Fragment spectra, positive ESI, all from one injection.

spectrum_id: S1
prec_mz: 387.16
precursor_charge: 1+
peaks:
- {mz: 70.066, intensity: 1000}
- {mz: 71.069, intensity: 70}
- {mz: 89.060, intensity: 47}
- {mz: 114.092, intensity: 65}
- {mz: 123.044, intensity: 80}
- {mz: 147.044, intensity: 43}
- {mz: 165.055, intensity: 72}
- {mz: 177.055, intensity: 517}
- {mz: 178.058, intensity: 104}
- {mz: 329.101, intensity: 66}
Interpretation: Fragments with one fitting formula: 123.044 C7H7O2+, 114.092 C6H12NO+, 70.066 C4H8N+. Commonly read as 70.066 (proline immonium), though other structures fit. No formula scored well. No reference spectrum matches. Elutes at 1.6 min.

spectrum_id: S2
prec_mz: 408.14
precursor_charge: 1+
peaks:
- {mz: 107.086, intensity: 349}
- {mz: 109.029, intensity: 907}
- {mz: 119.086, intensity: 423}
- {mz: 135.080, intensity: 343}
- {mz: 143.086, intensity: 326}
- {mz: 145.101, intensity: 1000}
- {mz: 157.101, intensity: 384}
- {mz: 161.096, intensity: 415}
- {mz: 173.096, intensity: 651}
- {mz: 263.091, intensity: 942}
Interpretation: Fragments with one fitting formula: 157.101 C12H13+, 145.101 C11H13+, 143.086 C11H11+, 135.080 C9H11O+, 119.086 C9H11+, 109.029 C6H5O2+, 107.086 C8H11+. No formula scored well. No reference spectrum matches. Elutes at 1.8 min.

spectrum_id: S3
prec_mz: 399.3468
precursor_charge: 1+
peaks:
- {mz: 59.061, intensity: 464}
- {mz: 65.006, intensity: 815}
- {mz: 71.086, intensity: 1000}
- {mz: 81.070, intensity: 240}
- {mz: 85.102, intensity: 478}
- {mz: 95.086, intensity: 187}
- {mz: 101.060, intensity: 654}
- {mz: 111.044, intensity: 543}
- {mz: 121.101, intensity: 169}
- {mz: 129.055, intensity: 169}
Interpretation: Fragments with one fitting formula: 129.055 C6H9O3+, 111.044 C6H7O2+, 101.060 C5H9O2+, 95.086 C7H11+, 85.102 C6H13+, 81.070 C6H9+, 71.086 C5H11+, 59.061 C2H7N2+. No formula scored well. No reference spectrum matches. Elutes at 0.8 min.

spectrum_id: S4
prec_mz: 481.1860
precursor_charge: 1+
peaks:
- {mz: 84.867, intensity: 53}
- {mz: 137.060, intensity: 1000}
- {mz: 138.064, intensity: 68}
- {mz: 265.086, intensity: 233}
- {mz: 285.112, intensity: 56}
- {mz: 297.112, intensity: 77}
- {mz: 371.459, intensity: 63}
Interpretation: No formula scored well. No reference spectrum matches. Elutes at 1.8 min.

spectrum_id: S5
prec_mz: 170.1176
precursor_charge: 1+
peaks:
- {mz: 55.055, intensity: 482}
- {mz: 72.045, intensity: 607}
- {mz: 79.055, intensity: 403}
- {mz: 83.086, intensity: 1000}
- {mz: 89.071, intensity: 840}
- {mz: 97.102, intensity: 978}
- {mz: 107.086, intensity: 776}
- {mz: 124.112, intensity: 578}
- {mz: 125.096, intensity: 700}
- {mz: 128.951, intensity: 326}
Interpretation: Fragments with one fitting formula: 125.096 C8H13O+, 124.112 C8H14N+, 107.086 C8H11+, 97.102 C7H13+, 83.086 C6H11+, 79.055 C6H7+, 72.045 C3H6NO+. No formula scored well. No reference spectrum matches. Elutes at 1.8 min.

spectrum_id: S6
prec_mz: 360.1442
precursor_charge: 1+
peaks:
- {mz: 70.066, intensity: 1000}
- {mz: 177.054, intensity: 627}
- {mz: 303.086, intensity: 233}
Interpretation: Fragments with one fitting formula: 70.066 C4H8N+. Commonly read as 70.066 (proline immonium), though other structures fit. No formula scored well. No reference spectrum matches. Elutes at 1.2 min.

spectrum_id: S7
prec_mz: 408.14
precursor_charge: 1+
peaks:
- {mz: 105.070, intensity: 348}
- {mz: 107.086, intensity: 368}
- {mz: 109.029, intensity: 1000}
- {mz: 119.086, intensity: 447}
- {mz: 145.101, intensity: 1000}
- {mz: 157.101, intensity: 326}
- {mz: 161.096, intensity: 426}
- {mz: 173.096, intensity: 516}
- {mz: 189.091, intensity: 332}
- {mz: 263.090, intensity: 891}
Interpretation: Fragments with one fitting formula: 161.096 C11H13O+, 157.101 C12H13+, 145.101 C11H13+, 119.086 C9H11+, 109.029 C6H5O2+, 107.086 C8H11+, 105.070 C8H9+. No formula scored well. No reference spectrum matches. Elutes at 1.4 min.

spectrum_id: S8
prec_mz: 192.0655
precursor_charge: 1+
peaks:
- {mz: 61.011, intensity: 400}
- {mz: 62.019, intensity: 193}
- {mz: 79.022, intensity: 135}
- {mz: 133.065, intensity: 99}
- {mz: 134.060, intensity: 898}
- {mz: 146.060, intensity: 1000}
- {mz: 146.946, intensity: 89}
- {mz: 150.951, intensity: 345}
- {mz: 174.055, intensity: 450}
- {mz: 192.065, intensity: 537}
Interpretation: Fragments with one fitting formula: 146.060 C9H8NO+. No formula scored well. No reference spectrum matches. Elutes at 1.1 min.

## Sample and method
Organism: Euphorbiaceae
MS platform: Q-Exactive Plus
Preparation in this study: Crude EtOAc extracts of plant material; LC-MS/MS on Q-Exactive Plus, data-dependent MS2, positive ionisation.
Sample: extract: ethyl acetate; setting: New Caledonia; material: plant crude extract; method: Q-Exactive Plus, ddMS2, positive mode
Dataset: New Caledonian Euphorbiaceae part2
Repository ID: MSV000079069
